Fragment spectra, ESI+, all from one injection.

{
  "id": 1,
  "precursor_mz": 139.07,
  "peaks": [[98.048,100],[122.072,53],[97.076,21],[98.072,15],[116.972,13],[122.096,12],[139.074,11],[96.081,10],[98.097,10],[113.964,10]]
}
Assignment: Not annotated. tR 11.8 min.

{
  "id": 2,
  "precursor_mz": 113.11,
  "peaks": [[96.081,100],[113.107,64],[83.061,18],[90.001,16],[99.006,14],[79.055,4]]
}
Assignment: No confident match or formula. tR 11.8 min.

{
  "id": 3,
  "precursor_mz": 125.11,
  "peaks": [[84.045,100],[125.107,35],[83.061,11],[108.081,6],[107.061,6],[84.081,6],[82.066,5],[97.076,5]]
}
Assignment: Fragments with one fitting formula: 84.081 C5H10N+. tR 11.9 min.

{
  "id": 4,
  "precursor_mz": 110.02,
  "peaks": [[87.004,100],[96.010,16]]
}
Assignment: Likely magnesium adduct ion: MgC2H4N3O+. tR 12.0 min.

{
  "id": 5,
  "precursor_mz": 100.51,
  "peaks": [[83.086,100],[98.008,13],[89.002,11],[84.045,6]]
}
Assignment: Not annotated. tR 11.9 min.

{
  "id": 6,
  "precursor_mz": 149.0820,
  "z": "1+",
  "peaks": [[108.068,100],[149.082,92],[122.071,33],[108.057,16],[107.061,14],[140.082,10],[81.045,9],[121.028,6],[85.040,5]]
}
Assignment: Fragments with one fitting formula: 81.045 C4H5N2+. tR 11.8 min.

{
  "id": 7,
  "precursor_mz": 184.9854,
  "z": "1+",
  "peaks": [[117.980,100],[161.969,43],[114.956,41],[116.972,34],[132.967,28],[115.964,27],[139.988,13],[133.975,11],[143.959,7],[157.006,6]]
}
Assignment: Reads as inorganic or metal-containing ion. tR 11.8 min.

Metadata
Organism: Homo sapiens
Acquired on: Q Exactive
Method: Q Exactive
Material: feces
Study: AMG SeedGrant
